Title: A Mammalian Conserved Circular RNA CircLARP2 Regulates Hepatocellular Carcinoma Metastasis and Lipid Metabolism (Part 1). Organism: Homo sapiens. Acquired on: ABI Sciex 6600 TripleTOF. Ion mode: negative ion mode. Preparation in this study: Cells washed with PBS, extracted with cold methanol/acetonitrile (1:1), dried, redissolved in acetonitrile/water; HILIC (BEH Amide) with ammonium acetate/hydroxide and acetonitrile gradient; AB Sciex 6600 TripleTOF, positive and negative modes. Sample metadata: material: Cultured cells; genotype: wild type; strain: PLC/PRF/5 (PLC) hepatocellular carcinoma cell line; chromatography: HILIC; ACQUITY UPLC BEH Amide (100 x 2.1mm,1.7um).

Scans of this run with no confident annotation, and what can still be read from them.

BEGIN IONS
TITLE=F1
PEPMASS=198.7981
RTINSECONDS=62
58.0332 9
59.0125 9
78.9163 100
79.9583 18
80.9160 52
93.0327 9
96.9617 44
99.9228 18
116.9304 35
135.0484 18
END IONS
Reads as inorganic or metal-containing ion. The spectrum may be mixed.

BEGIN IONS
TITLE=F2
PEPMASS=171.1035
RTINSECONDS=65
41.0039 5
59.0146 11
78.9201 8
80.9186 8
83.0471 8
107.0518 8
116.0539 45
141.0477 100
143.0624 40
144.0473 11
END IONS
Ion formula C9H15O3-; adduct and structure open. This scan alone may not settle the call. Much of the strong signal is not assigned to this ion. The spectrum may be mixed.

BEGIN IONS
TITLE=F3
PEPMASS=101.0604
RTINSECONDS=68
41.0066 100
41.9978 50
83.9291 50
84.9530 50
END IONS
Likely formula C5H10O2 ([M-H]-, ion C5H9O2-). Much of the strong signal is not assigned to this ion.

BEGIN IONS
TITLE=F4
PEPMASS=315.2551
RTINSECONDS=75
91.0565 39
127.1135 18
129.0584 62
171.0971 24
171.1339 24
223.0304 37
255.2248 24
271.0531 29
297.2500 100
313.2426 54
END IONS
No annotation.

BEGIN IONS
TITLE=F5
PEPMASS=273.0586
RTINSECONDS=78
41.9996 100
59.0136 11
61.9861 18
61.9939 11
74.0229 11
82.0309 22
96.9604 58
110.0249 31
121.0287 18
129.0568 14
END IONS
By mass alone: 110.0249 C5H4NO2-, 82.0309 C4H4NO-, 59.0136 C2H3O2-. Formula candidates: C7H17N2O5S2- (76% of fragment height).

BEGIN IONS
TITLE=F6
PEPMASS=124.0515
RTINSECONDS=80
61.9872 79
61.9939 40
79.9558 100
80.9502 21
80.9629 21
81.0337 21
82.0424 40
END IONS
Ion formula probably C5H6N3O-. This scan alone may not settle the call. Much of the strong signal is not assigned to this ion.

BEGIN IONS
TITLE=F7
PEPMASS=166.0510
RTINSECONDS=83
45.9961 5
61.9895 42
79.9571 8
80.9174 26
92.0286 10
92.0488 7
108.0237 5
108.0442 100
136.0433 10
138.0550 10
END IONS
Ion formula C8H8NO3-; adduct and structure open. This scan alone may not settle the call.
Assigned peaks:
- 108.0442 C6H6NO- (loss of C2H2O2)
- 138.0550 C7H8NO2- (loss of CO)

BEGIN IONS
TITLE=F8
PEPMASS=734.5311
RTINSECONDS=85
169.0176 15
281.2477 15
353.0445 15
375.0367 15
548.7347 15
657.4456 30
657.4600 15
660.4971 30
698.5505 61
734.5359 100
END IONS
Ion formula probably C40H77ClNO8-. This ion alone may not settle the call.
Assigned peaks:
- 281.2477 C18H33O2-
- 657.4456 C37H66ClO7- (loss of C3H11NO)
- 660.4971 C37H71ClNO6- (loss of C3H6O2)
- 698.5505 C40H76NO8- (loss of HCl)
- 734.5359 C40H77ClNO8- (precursor)

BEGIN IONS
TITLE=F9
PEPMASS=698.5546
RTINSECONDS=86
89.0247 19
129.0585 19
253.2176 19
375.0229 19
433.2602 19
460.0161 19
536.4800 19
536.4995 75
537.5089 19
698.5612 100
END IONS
Likely formula C40H77NO8 ([M-H]-, ion C40H76NO8-). Class: Sphingolipids.
Assigned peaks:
- 89.0247 C3H5O3-
- 253.2176 C16H29O2-
- 536.4800 C37H62NO-
- 536.4995 C34H66NO3-
- 537.5089 C38H65O-
- 698.5612 C40H76NO8- (precursor)

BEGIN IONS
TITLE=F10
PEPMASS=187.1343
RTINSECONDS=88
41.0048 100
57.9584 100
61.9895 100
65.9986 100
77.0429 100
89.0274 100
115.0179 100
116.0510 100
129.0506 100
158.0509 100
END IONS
Ion formula C10H19O3-; adduct and structure open. This scan alone may not settle the call. Much of the strong signal is not assigned to this ion. The spectrum may be mixed.

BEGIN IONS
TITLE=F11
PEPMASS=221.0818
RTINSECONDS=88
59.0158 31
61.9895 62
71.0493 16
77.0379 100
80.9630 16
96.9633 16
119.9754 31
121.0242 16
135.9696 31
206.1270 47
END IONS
Ion formula probably C12H13O4-. Much of the strong signal is not assigned to this ion.

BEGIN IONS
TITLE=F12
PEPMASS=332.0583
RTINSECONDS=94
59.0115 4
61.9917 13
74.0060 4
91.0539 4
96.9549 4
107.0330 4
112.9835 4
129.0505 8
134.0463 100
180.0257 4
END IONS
Likely 5'-methylthioadenosine, CSCC1OC(n2cnc3c(N)ncnc32)C(O)C1O or a close isomer (C11H15N5O3S, [M+Cl]-). This ion alone may not settle the call.
Assigned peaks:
- 74.0060 C2H4NS-
- 91.0539 C7H7-
- 112.9835 C2H6ClOS-
- 129.0505 C5H9N2S-
- 134.0463 C5H4N5-
- 180.0257 C6H11ClNOS-

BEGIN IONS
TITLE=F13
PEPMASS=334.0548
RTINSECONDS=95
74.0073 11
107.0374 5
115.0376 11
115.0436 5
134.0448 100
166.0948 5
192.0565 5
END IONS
Formula candidates: C11H16N3O5S2- (100% of fragment height).

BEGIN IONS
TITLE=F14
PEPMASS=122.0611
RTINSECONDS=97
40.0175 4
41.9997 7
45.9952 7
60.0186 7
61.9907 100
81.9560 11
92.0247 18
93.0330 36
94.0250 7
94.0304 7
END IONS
Ion formula probably C7H8NO-. Much of the strong signal is not assigned to this ion. The spectrum may be mixed.

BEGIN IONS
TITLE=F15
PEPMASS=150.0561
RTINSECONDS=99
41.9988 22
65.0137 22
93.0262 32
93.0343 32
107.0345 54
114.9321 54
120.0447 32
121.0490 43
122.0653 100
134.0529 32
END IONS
Likely formula C8H9NO2 ([M-H]-, ion C8H8NO2-). Much of the strong signal is not assigned to this ion.
